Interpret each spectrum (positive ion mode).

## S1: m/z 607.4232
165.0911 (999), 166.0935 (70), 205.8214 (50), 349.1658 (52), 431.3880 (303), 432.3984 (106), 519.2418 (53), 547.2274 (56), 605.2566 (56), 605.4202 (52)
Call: Best ion formula, uncertain: C35H59O8+. This scan alone may not settle the call. It comes off at 563 s.
Chance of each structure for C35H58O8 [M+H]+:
0.12 Cc1c(C)c2c(c(C)c1OC1OC(C(=O)O)C(O)C(O)C1O)CCC(C)(CCCC(C)CCCC(C)CCCC(C)C)O2 (in silico)
0.88 not listed
Annotated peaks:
165.0911 C10H13O2+
431.3880 C29H51O2+ (loss of C6H8O6)

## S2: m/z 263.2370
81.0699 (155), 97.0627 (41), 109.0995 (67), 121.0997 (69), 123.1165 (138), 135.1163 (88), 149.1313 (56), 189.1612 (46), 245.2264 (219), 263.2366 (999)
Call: The ion is C18H31O+. This scan alone may not settle the call. It comes off at 541 s.
Annotated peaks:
81.0699 C6H9+ (loss of C12H22O)
123.1165 C9H15+ (loss of C9H16O)
135.1163 C10H15+ (loss of C8H16O)
149.1313 C11H17+ (loss of C7H14O)
245.2264 C18H29+ (loss of H2O)
263.2366 C18H31O+ precursor

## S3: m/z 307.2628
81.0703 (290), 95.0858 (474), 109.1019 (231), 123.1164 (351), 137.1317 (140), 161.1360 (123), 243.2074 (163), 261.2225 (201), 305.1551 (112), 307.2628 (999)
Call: A weak lead: FA 18:3 ethyl ester, C20H34O2, [M+H]+. It comes off at 565 s.
Annotated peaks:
81.0703 C6H9+
95.0858 C7H11+
109.1019 C8H13+ (loss of C12H22O2)
123.1164 C9H15+ (loss of C11H20O2)
137.1317 C10H17+ (loss of C10H18O2)
307.2628 C20H35O2+ precursor

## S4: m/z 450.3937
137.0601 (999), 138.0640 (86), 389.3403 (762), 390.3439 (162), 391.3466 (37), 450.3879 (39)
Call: Tentative formulas, best first: C28H52NO3+ 0.76. If right, neutral C28H51NO3, [M+H]+. Under C28H52NO3+: assigned ions: 389.3403 C26H45O2+, 137.0601 C8H9O2+. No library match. It comes off at 569 s.

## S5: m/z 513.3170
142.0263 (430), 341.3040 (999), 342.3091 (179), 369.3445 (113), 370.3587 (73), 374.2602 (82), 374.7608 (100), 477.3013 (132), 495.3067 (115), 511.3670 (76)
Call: A weak lead: LPG 18:0, C24H49O9P, [M+H]+. This scan alone may not settle the call. It comes off at 548 s.
Annotated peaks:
142.0263 C6H6O4+•
341.3040 C21H41O3+ (loss of C3H9O6P)
495.3067 C24H48O8P+ (loss of H2O)

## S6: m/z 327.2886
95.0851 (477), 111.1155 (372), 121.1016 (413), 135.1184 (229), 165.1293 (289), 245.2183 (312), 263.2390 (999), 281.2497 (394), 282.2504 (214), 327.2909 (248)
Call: Likely formula C20H38O3 ([M+H]+, ion C20H39O3+). It comes off at 575 s.

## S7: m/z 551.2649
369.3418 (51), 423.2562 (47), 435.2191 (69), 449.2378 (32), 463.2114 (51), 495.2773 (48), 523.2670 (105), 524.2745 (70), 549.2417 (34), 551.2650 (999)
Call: Best ion formula, uncertain: C33H35N4O4+. It comes off at 569 s.

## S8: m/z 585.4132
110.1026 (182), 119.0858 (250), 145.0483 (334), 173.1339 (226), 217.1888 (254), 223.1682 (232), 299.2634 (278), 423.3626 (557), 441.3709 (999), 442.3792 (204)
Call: Best ion formula, uncertain: C36H57O6+. It comes off at 560 s.

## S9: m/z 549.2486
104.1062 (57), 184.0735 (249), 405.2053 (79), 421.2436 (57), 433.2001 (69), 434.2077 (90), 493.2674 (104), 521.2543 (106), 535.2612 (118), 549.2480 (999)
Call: Losses from the precursor: CO to 521.2543. Small ions: 104.1062 C5H14NO+. No confident formula. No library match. It comes off at 564 s.

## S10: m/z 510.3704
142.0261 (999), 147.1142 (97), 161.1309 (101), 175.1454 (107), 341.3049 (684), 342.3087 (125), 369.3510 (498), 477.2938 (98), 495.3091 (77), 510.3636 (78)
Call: Tentatively CC(C)CCCC(C)C1CCC2C3CC=C4CC(OP(=O)(O)OCCN)CCC4(C)C3CCC12C or a related isomer (C29H52NO4P, [M+H]+). Class: Steroids and steroid derivatives. This scan alone may not settle the call. It comes off at 548 s.
Chance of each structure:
0.13 CC(C)CCCC(C)C1CCC2C3CC=C4CC(OP(=O)(O)OCCN)CCC4(C)C3CCC12C as [M+H]+
0.07 CC(C)CCCC(C)C1CCC2C3CC=C4CC(OP5(=O)OCCO5)CCC4(C)C3CCC12C as [M+NH4]+
0.80 not listed
Annotated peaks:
142.0261 C2H9NO4P+
369.3510 C27H45+ (loss of C2H8NO4P)

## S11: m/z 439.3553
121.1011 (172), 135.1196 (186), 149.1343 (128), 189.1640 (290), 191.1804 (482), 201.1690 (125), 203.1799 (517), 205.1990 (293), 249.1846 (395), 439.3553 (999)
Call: The ion is C30H47O2+. This scan alone may not settle the call. It comes off at 564 s.

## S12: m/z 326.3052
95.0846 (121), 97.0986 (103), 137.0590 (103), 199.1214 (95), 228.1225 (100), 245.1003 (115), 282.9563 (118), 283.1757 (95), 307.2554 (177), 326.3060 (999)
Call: The ion is C20H40NO2+. It comes off at 553 s.

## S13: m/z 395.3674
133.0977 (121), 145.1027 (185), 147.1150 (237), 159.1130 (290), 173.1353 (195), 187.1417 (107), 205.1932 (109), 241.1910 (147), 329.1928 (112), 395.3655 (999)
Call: Best ion formula, uncertain: C29H47+. This scan alone may not settle the call. Much of the strong signal is not assigned to this ion. It comes off at 571 s.

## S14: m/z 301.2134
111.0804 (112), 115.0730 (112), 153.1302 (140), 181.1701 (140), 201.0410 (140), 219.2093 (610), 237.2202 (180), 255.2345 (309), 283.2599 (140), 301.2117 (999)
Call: Small ions: 111.0804 C7H11O+. No confident formula. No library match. It comes off at 556 s.

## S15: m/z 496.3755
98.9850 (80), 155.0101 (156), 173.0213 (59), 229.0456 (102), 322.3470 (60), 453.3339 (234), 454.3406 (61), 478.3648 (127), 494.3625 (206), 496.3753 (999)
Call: A weak lead: LPE O-20:0, C25H54NO6P, [M+H]+. It comes off at 572 s.
Annotated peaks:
98.9850 H4O4P+
155.0101 C3H8O5P+
173.0213 C3H10O6P+
322.3470 C22H44N+ (loss of C3H11O6P)
453.3339 C23H50O6P+ (loss of C2H5N)
478.3648 C25H53NO5P+ (loss of H2O)
496.3753 C25H55NO6P+ precursor

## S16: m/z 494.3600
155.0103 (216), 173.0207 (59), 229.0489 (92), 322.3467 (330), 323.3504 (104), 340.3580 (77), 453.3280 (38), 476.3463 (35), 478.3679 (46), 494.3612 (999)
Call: A weak lead: LPE O-20:1, C25H52NO6P, [M+H]+. It comes off at 574 s.
Annotated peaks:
155.0103 C3H8O5P+
173.0207 C3H10O6P+
322.3467 C22H44N+ (loss of C3H9O6P)
340.3580 C22H46NO+ (loss of C3H7O5P)
494.3612 C25H53NO6P+ precursor

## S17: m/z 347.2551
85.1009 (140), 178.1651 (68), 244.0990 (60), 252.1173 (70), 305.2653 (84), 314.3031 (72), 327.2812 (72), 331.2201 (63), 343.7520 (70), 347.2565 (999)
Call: Small ions: 85.1009 C6H13+. No confident formula. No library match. It comes off at 565 s.

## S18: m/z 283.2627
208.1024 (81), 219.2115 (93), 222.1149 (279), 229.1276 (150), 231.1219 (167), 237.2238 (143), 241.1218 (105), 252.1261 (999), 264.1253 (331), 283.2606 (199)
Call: Best ion formula, uncertain: C18H35O2+. Much of the strong signal is not assigned to this ion. It comes off at 572 s.

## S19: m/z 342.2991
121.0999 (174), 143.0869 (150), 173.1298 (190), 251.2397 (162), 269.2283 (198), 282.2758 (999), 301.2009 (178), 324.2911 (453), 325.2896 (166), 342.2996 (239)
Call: Best ion formula, uncertain: C20H40NO3+. This scan alone may not settle the call. Much of the strong signal is not assigned to this ion. It comes off at 554 s.

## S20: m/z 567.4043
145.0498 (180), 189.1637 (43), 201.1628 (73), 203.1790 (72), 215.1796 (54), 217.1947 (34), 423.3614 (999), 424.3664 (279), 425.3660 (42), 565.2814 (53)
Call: Best ion formula, uncertain: C36H55O5+. Class: Prenol lipids. It comes off at 556 s.
Chance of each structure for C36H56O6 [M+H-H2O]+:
0.14 CC1=C(O)C(=O)CC(OC2CC(C)(C)CC3C4=CCC5C6(C)CCC(O)C(C)(CO)C6CCC5(C)C4(C)CCC23C)O1
0.86 not listed
Annotated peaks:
145.0498 C6H9O4+
189.1637 C14H21+
201.1628 C15H21+
203.1790 C15H23+
215.1796 C16H23+
423.3614 C30H47O+ (loss of C6H8O4)

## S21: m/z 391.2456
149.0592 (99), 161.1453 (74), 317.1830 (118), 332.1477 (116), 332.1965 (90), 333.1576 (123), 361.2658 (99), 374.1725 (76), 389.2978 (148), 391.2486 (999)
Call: No confident formula. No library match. It comes off at 555 s.

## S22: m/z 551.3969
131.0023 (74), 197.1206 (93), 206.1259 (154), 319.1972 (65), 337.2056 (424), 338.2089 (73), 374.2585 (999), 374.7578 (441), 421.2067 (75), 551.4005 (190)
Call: The ion is C31H56N2O4P+. This ion alone may not settle the call. It comes off at 551 s.

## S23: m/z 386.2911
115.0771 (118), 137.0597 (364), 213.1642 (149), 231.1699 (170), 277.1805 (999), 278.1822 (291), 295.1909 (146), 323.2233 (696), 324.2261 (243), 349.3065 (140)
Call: Small ions: 137.0597 C8H9O2+. No confident formula. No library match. It comes off at 554 s.

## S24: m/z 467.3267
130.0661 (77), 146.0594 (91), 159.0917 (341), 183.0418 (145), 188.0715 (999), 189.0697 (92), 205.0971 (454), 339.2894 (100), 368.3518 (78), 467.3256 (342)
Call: The ion is C29H43N2O3+. It comes off at 572 s.

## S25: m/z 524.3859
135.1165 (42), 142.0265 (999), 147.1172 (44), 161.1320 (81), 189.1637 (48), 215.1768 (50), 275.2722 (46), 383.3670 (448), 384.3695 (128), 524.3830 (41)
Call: Likely formula C30H54NO4P ([M+H]+, ion C30H55NO4P+). Class: Steroids and steroid derivatives. It comes off at 570 s.
Chance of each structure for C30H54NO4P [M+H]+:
0.09 CC(C)C(C)CCC(C)C1CCC2C3CC=C4CC(OP(=O)(O)OCCN)CCC4(C)C3CCC12C (in silico)
0.04 CC(C)CCCCC(C)C1CCC2C3CC=C4CC(OP(=O)(O)OCCN)CCC4(C)C3CCC12C (in silico)
0.87 not listed
Annotated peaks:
135.1165 C10H15+
142.0265 C2H9NO4P+
147.1172 C11H15+
161.1320 C12H17+
189.1637 C14H21+
275.2722 C20H35+
383.3670 C28H47+ (loss of C2H8NO4P)
524.3830 C30H55NO4P+ precursor

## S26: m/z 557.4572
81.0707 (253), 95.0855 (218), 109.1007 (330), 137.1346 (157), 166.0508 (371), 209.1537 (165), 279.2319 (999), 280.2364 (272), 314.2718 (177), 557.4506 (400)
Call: Best ion formula, uncertain: C36H61O4+. It comes off at 555 s.

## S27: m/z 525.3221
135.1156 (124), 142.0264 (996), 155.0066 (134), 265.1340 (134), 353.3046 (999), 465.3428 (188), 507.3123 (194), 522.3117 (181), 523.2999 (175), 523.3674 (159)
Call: Losses from the precursor: H2O to 507.3123. No confident formula. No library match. It comes off at 539 s.

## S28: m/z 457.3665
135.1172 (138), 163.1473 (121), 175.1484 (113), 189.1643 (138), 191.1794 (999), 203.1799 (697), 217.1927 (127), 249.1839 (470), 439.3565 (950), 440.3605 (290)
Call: Tentatively Oleanolic acid, CC1(C)CCC2(C(=O)O)CCC3(C)C(=CCC4C5(C)CCC(O)C(C)(C)C5CCC43C)C2C1 or a related isomer (C30H48O3, [M+H]+). Class: Prenol lipids. It comes off at 552 s.
Chance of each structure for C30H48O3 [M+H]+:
0.20 Oleanolic acid, CC1(C)CCC2(C(=O)O)CCC3(C)C(=CCC4C5(C)CCC(O)C(C)(C)C5CCC43C)C2C1
0.12 Ursolic acid, CC1CCC2(C(=O)O)CCC3(C)C(=CCC4C5(C)CCC(O)C(C)(C)C5CCC43C)C2C1C
0.07 Katonic acid, CC1(C(=O)O)CCC2(C)CCC3(C)C(=CCC4C5(C)CCC(O)C(C)(C)C5CCC43C)C2C1
0.05 Ursolic acid (Malol), CC1CC(C(=O)O)C2CCC3(C)C(=CCC4C5(C)CCC(O)C(C)(C)C5CCC43C)C2C1C
0.05 Oleanolic Acid (Caryophyllin), CC1(C)CC(C(=O)O)C2CCC3(C)C(=CCC4C5(C)CCC(O)C(C)(C)C5CCC43C)C2C1
0.51 not listed
Annotated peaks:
135.1172 C10H15+
163.1473 C12H19+
175.1484 C13H19+
189.1643 C14H21+
191.1794 C14H23+
203.1799 C15H23+
249.1839 C16H25O2+
439.3565 C30H47O2+ (loss of H2O)

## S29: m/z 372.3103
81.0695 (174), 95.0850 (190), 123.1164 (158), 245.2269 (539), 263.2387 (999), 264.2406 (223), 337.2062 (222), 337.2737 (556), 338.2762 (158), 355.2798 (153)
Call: The ion is C21H42NO4+. This scan alone may not settle the call. It comes off at 541 s.

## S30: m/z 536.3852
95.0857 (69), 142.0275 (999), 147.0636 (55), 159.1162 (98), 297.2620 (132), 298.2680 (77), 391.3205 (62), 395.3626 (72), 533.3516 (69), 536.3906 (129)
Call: Best ion formula, uncertain: C31H55NO4P+. This scan alone may not settle the call. It comes off at 556 s.

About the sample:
Sample origin: Mus musculus
MS platform: maXis
Data set: CalTech murine model autism study
Tags: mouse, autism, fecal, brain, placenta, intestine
